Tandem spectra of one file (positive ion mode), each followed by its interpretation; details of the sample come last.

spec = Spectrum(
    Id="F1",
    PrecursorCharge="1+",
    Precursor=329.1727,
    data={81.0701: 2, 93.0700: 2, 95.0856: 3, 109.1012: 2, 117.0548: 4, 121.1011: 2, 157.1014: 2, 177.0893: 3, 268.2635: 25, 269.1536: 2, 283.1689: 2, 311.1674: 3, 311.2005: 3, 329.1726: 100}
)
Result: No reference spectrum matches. No formula scored well. Fragments with one fitting formula: 121.1011 C9H13+, 117.0548 C5H9O3+, 109.1012 C8H13+, 95.0856 C7H11+, 93.0700 C7H9+, 81.0701 C6H9+. RT 9.8 min.

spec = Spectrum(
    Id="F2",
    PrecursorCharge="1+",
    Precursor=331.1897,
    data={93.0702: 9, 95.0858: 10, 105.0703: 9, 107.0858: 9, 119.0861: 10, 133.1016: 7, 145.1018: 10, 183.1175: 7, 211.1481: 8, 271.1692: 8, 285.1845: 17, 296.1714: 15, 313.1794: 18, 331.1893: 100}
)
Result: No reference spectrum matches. No formula scored well. Fragments with one fitting formula: 119.0861 C9H11+, 107.0858 C8H11+, 105.0703 C8H9+, 95.0858 C7H11+, 93.0702 C7H9+. RT 9.6 min.

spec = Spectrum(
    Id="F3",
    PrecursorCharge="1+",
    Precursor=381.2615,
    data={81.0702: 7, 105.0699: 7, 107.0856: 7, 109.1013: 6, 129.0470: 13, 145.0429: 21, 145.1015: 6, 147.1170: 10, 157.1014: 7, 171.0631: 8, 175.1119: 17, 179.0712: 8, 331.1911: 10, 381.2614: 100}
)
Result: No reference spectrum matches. No formula scored well. Fragments with one fitting formula: 147.1170 C11H15+, 109.1013 C8H13+, 107.0856 C8H11+, 105.0699 C8H9+, 81.0702 C6H9+. RT 9.7 min.

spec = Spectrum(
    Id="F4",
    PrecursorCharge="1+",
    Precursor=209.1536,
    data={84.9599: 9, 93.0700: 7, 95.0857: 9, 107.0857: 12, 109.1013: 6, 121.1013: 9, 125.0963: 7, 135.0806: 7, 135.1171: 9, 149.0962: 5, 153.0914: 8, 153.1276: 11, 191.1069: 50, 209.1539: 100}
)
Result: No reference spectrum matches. No formula scored well. Fragments with one fitting formula: 153.1276 C10H17O+, 153.0914 C9H13O2+, 149.0962 C10H13O+, 135.1171 C10H15+, 135.0806 C9H11O+, 125.0963 C8H13O+, 121.1013 C9H13+, 109.1013 C8H13+, 107.0857 C8H11+, 95.0857 C7H11+, 93.0700 C7H9+. RT 9.6 min.

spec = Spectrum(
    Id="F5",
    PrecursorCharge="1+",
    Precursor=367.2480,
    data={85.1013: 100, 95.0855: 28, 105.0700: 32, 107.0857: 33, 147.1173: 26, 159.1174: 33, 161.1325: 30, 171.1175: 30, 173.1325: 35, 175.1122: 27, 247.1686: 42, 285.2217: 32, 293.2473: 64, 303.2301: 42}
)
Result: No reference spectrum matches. No formula scored well. Fragments with one fitting formula: 173.1325 C13H17+, 171.1175 C13H15+, 161.1325 C12H17+, 147.1173 C11H15+, 107.0857 C8H11+, 105.0700 C8H9+, 95.0855 C7H11+, 85.1013 C6H13+. RT 9.6 min.

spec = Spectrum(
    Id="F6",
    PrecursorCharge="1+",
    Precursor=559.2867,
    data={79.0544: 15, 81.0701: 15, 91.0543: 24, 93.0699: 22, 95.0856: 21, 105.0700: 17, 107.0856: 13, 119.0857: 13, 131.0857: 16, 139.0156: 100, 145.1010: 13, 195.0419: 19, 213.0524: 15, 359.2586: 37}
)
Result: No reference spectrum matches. No formula scored well. Fragments with one fitting formula: 131.0857 C10H11+, 119.0857 C9H11+, 107.0856 C8H11+, 105.0700 C8H9+, 95.0856 C7H11+, 93.0699 C7H9+, 91.0543 C7H7+, 81.0701 C6H9+, 79.0544 C6H7+. Often a marker: 91.0543 (benzyl or tropylium); isomers are possible. RT 9.7 min.

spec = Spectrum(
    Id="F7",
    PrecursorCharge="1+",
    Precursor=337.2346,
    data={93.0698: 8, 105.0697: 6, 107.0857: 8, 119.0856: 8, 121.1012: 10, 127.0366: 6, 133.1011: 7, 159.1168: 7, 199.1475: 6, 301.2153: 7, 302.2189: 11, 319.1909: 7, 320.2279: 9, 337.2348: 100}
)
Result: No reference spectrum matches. No formula scored well. Fragments with one fitting formula: 121.1012 C9H13+, 119.0856 C9H11+, 107.0857 C8H11+, 105.0697 C8H9+, 93.0698 C7H9+. RT 9.7 min.

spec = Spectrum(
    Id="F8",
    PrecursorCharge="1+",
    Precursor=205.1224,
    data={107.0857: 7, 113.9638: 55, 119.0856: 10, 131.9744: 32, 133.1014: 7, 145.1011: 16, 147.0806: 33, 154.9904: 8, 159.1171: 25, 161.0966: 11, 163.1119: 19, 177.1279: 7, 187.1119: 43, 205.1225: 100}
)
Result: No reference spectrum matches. No formula scored well. Fragments with one fitting formula: 163.1119 C11H15O+, 119.0856 C9H11+, 107.0857 C8H11+. RT 9.6 min.

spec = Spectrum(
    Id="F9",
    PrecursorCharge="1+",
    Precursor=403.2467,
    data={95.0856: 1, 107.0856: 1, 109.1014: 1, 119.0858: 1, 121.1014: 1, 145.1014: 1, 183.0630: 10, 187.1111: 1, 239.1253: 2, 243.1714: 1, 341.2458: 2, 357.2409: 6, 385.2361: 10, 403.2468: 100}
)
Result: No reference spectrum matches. No formula scored well. Fragments with one fitting formula: 121.1014 C9H13+, 119.0858 C9H11+, 109.1014 C8H13+, 107.0856 C8H11+, 95.0856 C7H11+. RT 9.6 min.

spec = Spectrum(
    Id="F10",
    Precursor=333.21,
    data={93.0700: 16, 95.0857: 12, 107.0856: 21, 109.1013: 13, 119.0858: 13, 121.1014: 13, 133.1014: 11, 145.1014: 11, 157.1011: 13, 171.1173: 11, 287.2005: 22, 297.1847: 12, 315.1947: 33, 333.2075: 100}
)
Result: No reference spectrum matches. No formula scored well. Fragments with one fitting formula: 171.1173 C13H15+, 121.1014 C9H13+, 119.0858 C9H11+, 109.1013 C8H13+, 107.0856 C8H11+, 95.0857 C7H11+, 93.0700 C7H9+. RT 9.8 min.

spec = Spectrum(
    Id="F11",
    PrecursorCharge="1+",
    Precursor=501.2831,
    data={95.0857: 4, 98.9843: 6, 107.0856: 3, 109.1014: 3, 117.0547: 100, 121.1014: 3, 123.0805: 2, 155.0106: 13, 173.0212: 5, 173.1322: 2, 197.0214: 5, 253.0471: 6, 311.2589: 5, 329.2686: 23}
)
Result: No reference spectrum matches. No formula scored well. Fragments with one fitting formula: 117.0547 C5H9O3+. RT 9.8 min.

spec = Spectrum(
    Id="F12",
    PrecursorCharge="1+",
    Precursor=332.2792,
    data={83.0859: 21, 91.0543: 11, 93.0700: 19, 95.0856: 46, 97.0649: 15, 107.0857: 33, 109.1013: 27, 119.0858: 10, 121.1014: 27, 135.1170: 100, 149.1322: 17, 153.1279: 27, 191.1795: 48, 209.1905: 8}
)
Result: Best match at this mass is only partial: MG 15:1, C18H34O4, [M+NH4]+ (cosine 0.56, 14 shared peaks). No formula scored well. Fragments with one fitting formula: 121.1014 C9H13+, 119.0858 C9H11+, 109.1013 C8H13+, 107.0857 C8H11+, 97.0649 C6H9O+, 95.0856 C7H11+, 93.0700 C7H9+, 91.0543 C7H7+, 83.0859 C6H11+. RT 9.7 min.

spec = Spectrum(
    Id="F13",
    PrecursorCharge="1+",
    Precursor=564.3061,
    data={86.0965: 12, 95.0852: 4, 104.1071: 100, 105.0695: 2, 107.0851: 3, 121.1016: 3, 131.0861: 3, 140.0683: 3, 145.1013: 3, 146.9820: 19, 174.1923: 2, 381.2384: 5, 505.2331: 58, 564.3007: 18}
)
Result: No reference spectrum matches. No formula scored well. Fragments with one fitting formula: 104.1071 C5H14NO+, 86.0965 C5H12N+. Often a marker: 104.1071 (choline); isomers are possible. RT 9.8 min.

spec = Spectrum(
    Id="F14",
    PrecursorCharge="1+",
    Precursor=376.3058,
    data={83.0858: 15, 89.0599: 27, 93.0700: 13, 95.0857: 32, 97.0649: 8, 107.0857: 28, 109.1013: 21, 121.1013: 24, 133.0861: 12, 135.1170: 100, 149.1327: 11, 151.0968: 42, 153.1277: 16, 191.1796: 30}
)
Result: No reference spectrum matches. No formula scored well. Fragments with one fitting formula: 153.1277 C10H17O+, 151.0968 C6H15O4+, 149.1327 C11H17+, 135.1170 C10H15+, 121.1013 C9H13+, 109.1013 C8H13+, 107.0857 C8H11+, 97.0649 C6H9O+, 95.0857 C7H11+, 93.0700 C7H9+, 89.0599 C4H9O2+, 83.0858 C6H11+. Often a marker: 89.0599 (polyethylene glycol unit); isomers are possible. RT 9.7 min.

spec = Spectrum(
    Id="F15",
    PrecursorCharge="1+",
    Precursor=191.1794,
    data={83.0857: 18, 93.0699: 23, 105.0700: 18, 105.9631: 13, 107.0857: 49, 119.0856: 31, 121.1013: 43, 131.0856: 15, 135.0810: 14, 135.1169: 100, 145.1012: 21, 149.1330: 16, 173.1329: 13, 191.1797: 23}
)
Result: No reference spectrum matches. No formula scored well. Fragments with one fitting formula: 149.1330 C11H17+, 135.1169 C10H15+, 121.1013 C9H13+, 119.0856 C9H11+, 107.0857 C8H11+, 105.0700 C8H9+, 93.0699 C7H9+, 83.0857 C6H11+. RT 9.6 min.

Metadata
Source given for the study: environmental samples
Mass spectrometer: Q Exactive
Extract: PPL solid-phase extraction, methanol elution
Latitude and longitude as deposited: 34.85 N, 121.48 W
Method: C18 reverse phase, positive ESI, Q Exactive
Material: seawater dissolved organic matter
Study: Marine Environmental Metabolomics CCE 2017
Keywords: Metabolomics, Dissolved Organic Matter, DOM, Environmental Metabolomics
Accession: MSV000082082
